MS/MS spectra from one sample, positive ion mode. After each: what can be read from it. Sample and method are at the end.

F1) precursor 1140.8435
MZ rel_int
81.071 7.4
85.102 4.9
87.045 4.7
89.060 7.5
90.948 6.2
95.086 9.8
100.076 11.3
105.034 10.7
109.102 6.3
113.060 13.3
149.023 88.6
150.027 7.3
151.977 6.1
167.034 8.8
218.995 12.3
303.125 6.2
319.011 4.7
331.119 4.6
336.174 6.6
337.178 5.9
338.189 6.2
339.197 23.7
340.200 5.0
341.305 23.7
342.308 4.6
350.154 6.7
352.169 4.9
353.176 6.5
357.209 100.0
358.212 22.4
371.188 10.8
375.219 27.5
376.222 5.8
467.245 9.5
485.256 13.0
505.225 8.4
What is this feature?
Low-mass fragments fit 89.060 C4H9O2+, 81.071 C6H9+. RT 43.3 min.

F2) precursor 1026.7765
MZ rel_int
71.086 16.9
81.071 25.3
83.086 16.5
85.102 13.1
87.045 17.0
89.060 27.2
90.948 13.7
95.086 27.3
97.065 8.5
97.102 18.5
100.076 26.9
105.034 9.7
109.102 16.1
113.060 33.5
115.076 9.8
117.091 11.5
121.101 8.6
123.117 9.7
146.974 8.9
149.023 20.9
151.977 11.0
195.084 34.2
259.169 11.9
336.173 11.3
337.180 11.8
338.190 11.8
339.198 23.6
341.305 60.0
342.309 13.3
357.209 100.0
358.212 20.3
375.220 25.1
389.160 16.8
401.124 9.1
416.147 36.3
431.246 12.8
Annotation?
Low-mass fragments fit 97.102 C7H13+, 89.060 C4H9O2+, 87.045 C4H7O2+, 85.102 C6H13+, 83.086 C6H11+, 81.071 C6H9+, 71.086 C5H11+. Commonly read as 89.060 (polyethylene glycol unit), though other structures fit. RT 43.4 min.

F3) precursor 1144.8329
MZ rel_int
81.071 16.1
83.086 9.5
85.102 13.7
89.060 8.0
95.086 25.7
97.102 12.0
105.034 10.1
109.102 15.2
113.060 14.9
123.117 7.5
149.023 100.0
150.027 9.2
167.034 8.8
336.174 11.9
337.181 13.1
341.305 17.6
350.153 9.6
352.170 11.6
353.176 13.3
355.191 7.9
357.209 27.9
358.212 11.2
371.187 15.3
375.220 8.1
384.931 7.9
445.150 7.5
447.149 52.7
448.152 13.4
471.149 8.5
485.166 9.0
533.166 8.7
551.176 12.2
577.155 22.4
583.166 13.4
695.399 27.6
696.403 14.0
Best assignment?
Low-mass fragments fit 97.102 C7H13+, 89.060 C4H9O2+, 85.102 C6H13+, 83.086 C6H11+, 81.071 C6H9+. RT 43.4 min.

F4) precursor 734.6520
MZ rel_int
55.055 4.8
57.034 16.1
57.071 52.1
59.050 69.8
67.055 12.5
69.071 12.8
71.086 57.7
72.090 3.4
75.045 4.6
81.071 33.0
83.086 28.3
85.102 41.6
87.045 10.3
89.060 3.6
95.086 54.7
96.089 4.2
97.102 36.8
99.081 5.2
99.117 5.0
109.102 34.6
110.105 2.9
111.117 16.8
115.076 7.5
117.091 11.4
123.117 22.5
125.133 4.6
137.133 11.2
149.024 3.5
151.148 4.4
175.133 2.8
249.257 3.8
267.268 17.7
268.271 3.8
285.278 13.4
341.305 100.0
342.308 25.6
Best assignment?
Low-mass fragments fit 111.117 C8H15+, 99.117 C7H15+, 97.102 C7H13+, 87.045 C4H7O2+, 85.102 C6H13+, 83.086 C6H11+, 81.071 C6H9+, 71.086 C5H11+, 69.071 C5H9+, 67.055 C5H7+, 59.050 C3H7O+, 57.071 C4H9+, 57.034 C3H5O+. Ranked ion formulas (unconfirmed): C42H88NO8+ (95% of fragment height). RT 43.4 min.

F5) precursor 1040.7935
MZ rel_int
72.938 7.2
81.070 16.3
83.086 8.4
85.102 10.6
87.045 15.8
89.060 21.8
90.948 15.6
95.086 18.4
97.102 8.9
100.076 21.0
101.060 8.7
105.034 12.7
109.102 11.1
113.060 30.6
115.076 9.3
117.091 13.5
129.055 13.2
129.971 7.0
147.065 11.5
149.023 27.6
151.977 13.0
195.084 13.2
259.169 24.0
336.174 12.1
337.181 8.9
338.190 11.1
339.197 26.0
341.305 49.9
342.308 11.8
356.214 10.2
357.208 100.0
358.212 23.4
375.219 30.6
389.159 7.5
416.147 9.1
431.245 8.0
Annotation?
Low-mass fragments fit 97.102 C7H13+, 89.060 C4H9O2+, 87.045 C4H7O2+, 85.102 C6H13+, 83.086 C6H11+, 81.070 C6H9+. Commonly read as 89.060 (polyethylene glycol unit), though other structures fit. RT 43.4 min.

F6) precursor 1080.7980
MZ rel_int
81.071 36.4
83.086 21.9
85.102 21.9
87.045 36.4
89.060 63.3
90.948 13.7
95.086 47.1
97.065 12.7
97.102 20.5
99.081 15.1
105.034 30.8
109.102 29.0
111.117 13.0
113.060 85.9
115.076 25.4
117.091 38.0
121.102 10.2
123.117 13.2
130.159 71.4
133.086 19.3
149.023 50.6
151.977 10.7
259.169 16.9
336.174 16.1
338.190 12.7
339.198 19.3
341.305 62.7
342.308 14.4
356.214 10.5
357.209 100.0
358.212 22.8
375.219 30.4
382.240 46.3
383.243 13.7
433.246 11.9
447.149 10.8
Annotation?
Low-mass fragments fit 130.159 C8H20N+, 111.117 C8H15+, 97.102 C7H13+, 89.060 C4H9O2+, 87.045 C4H7O2+, 85.102 C6H13+, 83.086 C6H11+, 81.071 C6H9+. Commonly read as 89.060 (polyethylene glycol unit), though other structures fit. RT 43.5 min.

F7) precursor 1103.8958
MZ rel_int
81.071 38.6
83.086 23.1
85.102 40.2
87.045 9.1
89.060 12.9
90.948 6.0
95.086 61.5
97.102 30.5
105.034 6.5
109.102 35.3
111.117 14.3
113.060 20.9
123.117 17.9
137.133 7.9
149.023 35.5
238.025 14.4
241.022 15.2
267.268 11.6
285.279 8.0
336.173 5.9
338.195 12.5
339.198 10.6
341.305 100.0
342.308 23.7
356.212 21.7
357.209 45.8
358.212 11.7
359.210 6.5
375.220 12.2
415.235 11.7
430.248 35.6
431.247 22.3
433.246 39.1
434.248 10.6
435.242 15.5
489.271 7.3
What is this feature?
Low-mass fragments fit 111.117 C8H15+, 97.102 C7H13+, 89.060 C4H9O2+, 87.045 C4H7O2+, 85.102 C6H13+, 83.086 C6H11+, 81.071 C6H9+. RT 43.5 min.

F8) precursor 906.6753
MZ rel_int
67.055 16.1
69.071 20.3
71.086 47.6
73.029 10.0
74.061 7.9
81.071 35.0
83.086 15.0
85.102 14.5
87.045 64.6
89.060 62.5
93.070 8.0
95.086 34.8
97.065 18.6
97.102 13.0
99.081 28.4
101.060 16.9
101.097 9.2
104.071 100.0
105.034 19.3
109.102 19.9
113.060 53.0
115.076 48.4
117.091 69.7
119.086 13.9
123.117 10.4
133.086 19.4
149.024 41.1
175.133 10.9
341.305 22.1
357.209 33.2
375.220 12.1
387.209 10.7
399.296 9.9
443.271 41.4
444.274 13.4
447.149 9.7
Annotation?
Low-mass fragments fit 104.071 C4H10NO2+, 97.102 C7H13+, 89.060 C4H9O2+, 87.045 C4H7O2+, 85.102 C6H13+, 83.086 C6H11+, 81.071 C6H9+, 74.061 C3H8NO+, 73.029 C3H5O2+, 71.086 C5H11+, 69.071 C5H9+, 67.055 C5H7+. Commonly read as 89.060 (polyethylene glycol unit), though other structures fit. RT 43.6 min.

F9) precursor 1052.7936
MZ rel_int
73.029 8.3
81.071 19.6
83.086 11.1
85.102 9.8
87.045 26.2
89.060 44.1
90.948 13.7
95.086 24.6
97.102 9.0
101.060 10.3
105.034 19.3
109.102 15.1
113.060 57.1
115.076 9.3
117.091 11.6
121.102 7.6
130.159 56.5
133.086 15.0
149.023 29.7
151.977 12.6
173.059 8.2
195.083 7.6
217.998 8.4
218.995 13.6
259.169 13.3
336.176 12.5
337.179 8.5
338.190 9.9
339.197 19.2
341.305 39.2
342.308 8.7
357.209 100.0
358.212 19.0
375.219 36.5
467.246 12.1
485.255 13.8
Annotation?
Low-mass fragments fit 130.159 C8H20N+, 97.102 C7H13+, 89.060 C4H9O2+, 87.045 C4H7O2+, 85.102 C6H13+, 83.086 C6H11+, 81.071 C6H9+, 73.029 C3H5O2+. Commonly read as 89.060 (polyethylene glycol unit), though other structures fit. RT 43.6 min.

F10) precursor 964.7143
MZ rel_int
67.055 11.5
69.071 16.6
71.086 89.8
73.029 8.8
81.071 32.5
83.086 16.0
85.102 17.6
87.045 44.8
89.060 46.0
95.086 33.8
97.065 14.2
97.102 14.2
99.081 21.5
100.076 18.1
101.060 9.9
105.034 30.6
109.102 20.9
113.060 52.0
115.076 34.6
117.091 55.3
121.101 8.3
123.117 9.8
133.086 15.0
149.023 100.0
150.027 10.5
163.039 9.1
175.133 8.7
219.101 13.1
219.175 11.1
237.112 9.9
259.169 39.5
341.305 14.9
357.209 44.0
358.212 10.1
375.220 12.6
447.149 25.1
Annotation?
Best ion formula, uncertain: C48H102NO17+. The call may need more than this one scan. RT 43.6 min.
Structure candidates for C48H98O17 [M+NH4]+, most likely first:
  10% CCCCCCCCCCOCC(C)OCC(C)OCC(C)OCC(C)OCC(C)OCC(C)OCCOCCOCCOCCOCCOCCOCCOCCOCCOCCO (in silico)
  90% other
Fragment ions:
  67.055 = C5H7+
  69.071 = C5H9+
  71.086 = C5H11+
  73.029 = C3H5O2+
  81.071 = C6H9+
  83.086 = C6H11+
  85.102 = C6H13+
  87.045 = C4H7O2+
  89.060 = C4H9O2+
  95.086 = C7H11+
  97.065 = C6H9O+
  97.102 = C7H13+
  99.081 = C6H11O+
  101.060 = C5H9O2+
  105.034 = C7H5O+
  109.102 = C8H13+
  113.060 = C6H9O2+
  115.076 = C6H11O2+
  117.091 = C6H13O2+
  121.101 = C9H13+
  123.117 = C9H15+
  163.039 = C9H7O3+
  175.133 = C9H19O3+
  219.101 = C13H15O3+
  219.175 = C15H23O+
  237.112 = C13H17O4+
  259.169 = C17H23O2+
  341.305 = C21H41O3+
  357.209 = C22H29O4+
  375.220 = C22H31O5+

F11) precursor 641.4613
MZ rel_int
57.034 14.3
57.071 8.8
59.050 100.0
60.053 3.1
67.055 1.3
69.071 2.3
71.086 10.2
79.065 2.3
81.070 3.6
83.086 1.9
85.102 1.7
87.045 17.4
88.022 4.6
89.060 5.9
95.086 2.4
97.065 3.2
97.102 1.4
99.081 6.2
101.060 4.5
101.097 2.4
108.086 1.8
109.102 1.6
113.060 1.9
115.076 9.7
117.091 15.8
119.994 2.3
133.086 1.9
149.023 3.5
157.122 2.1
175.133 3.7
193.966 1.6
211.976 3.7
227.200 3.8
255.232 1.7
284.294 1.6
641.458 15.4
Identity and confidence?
Best ion formula, uncertain: C34H66NaO9+. Another ion of the same compound would help confirm this. RT 43.7 min.
Fragment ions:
  57.034 = C3H5O+
  57.071 = C4H9+
  59.050 = C3H7O+
  71.086 = C5H11+
  87.045 = C4H7O2+
  99.081 = C6H11O+
  101.060 = C5H9O2+
  115.076 = C6H11O2+
  117.091 = C6H13O2+
  641.458 = C34H66NaO9+ (precursor)

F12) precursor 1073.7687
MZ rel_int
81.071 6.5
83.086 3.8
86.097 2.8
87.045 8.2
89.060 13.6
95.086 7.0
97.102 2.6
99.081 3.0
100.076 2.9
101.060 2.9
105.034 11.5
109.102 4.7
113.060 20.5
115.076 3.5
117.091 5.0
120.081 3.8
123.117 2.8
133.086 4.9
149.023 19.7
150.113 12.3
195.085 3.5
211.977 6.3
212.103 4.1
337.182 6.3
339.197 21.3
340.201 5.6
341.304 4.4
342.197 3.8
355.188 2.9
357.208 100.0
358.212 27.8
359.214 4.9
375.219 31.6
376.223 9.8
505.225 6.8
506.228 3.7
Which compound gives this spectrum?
Low-mass fragments fit 150.113 C6H16NO3+, 89.060 C4H9O2+, 87.045 C4H7O2+, 81.071 C6H9+. RT 43.7 min.

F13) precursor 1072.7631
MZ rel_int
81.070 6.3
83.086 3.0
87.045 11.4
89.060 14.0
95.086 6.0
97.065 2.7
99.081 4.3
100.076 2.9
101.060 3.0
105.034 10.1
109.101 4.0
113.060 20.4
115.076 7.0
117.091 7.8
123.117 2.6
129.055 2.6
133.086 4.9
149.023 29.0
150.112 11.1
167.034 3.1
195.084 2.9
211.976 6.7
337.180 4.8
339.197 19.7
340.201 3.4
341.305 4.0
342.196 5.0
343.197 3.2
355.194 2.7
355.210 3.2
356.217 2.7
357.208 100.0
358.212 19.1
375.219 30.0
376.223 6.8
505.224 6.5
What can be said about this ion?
Low-mass fragments fit 150.112 C6H16NO3+, 89.060 C4H9O2+, 87.045 C4H7O2+. RT 43.7 min.

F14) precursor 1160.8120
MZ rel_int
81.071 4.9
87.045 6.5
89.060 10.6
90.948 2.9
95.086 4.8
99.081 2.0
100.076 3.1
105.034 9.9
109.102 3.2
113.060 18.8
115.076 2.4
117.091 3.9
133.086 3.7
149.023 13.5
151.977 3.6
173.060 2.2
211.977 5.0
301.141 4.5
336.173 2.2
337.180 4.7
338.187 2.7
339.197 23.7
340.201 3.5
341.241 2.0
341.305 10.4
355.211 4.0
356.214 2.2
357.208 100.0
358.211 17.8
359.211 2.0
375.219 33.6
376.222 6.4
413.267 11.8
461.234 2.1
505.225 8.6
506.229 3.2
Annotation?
Low-mass fragments fit 89.060 C4H9O2+, 87.045 C4H7O2+. RT 43.7 min.

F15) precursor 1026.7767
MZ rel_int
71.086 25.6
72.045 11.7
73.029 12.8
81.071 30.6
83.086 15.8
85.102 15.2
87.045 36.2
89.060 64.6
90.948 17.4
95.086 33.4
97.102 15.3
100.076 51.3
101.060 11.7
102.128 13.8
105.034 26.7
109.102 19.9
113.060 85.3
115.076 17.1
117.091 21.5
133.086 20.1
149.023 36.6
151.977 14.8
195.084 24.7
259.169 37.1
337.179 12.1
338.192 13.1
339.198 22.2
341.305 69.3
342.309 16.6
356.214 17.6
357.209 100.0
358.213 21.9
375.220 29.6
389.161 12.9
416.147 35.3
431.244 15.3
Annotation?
Low-mass fragments fit 102.128 C6H16N+, 97.102 C7H13+, 89.060 C4H9O2+, 87.045 C4H7O2+, 85.102 C6H13+, 83.086 C6H11+, 81.071 C6H9+, 73.029 C3H5O2+, 72.045 C3H6NO+, 71.086 C5H11+. Commonly read as 89.060 (polyethylene glycol unit), though other structures fit. RT 43.8 min.

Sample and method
Source: Theonella swinhoei
Acquired on: Q Exactive
Sample: strain: yellow chemotype
Study: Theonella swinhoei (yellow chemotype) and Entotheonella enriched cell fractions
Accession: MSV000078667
